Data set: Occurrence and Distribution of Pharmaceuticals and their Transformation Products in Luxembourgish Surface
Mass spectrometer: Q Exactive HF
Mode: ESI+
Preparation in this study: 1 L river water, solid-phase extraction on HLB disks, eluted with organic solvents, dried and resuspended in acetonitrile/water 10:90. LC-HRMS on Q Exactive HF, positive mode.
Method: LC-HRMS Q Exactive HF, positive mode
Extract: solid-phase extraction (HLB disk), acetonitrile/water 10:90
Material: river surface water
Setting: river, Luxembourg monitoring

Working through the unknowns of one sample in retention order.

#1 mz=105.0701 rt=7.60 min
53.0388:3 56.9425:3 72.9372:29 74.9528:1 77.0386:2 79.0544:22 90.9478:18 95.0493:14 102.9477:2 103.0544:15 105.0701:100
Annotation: Best ion formula, uncertain: C8H9+.

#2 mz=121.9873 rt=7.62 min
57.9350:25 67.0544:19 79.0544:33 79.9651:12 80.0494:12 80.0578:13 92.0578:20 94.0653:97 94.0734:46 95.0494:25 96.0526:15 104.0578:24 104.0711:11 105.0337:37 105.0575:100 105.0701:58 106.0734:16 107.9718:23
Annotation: No annotation.

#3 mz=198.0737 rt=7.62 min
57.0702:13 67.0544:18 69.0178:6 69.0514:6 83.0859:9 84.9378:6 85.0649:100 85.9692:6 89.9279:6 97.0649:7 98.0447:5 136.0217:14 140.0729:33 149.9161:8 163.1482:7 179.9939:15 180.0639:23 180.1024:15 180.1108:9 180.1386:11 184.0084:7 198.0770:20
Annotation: Best ion formula, uncertain: C7H13NNaO4+.
Peaks:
  180.0639 C7H11NNaO3+ loss of H2O
  97.0649 C6H9O+ loss of CH4NNaO3
  85.0649 C5H9O+ loss of C2H4NNaO3
  83.0859 C6H11+ loss of CH2NNaO4
  67.0544 C5H7+ loss of C2H6NNaO4
  57.0702 C4H9+ loss of C3H4NNaO4

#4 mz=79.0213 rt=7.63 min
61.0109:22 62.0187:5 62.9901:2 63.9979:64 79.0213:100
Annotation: [M+H]+ of C2H6OS: Dimethyl sulfoxide, C[S+](C)[O-].
Structure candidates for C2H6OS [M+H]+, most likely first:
  Dimethyl sulfoxide, C[S+](C)[O-]: 0.90
  something else: 0.10
Peaks:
  79.0213 precursor
  61.0109 C2H5S+ loss of H2O

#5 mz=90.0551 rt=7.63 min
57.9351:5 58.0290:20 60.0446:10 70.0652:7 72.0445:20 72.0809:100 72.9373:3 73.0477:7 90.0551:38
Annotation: Ion formula C3H8NO2+; adduct and structure open.

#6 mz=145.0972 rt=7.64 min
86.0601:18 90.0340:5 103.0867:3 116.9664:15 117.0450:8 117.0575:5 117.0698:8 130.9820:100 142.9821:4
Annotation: C6H13N2O2+; most likely C6H12N2O2 as [M+H]+. No structure assigned.

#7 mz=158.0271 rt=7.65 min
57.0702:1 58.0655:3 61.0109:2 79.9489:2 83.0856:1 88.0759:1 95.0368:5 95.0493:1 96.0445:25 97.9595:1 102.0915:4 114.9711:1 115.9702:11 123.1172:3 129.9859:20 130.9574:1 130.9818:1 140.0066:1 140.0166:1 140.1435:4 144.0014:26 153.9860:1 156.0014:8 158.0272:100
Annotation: Low-mass fragments fit 96.0445 C5H6NO+.

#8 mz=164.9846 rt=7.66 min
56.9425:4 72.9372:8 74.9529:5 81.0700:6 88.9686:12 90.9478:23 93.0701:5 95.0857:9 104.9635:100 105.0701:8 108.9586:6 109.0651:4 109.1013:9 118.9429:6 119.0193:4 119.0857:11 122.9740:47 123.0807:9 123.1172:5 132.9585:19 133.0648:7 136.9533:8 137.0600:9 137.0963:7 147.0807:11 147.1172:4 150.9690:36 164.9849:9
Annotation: Reads as iron adduct ion (FeC3H9O4+).

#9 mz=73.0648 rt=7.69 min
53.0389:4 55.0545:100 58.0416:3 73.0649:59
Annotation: C4H9O+; most likely C4H8O as [M+H]+. No structure assigned. Likely class: Organooxygen compounds.
Structure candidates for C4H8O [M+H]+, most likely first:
  Butanone, CCC(C)=O: 0.47
  2-methylpropanal, CC(C)C=O: 0.11
  something else: 0.42
Peaks:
  73.0649 precursor
  55.0545 C4H7+ loss of H2O

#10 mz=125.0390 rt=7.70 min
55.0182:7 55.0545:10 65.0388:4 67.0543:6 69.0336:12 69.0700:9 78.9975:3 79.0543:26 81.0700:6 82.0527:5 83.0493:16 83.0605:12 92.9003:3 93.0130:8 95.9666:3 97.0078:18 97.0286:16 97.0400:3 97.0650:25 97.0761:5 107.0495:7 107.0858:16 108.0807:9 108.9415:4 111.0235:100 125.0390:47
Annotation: Mass differences fit C2H4 to 97.0078.

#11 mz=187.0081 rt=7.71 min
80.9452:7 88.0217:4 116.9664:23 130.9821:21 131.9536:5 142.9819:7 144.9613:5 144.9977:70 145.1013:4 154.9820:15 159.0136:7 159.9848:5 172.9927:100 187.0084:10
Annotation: Mass differences fit CH4O to 154.9820, C2H2O to 144.9977.

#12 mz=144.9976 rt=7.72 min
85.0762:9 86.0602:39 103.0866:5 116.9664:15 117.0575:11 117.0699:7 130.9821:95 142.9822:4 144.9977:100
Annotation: Likely inorganic or metal-containing ion. A better scan would help confirm this.

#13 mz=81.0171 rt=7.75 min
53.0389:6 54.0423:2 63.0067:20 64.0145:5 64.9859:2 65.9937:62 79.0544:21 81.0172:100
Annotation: Mass differences fit H2O to 63.0067.

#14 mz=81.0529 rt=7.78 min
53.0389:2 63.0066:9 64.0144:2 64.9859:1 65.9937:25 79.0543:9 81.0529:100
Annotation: Best ion formula, uncertain: C5H6N+. The selected precursor is its M+1 isotope peak.

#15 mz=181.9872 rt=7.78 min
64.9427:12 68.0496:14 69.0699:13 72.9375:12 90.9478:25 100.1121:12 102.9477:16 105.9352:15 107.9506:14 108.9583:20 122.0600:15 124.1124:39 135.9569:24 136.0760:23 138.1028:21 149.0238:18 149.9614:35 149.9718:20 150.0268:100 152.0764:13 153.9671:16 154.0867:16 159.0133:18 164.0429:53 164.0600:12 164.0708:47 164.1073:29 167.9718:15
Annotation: Reads as iron adduct ion (FeC3H10O5+). A better scan would help confirm this.
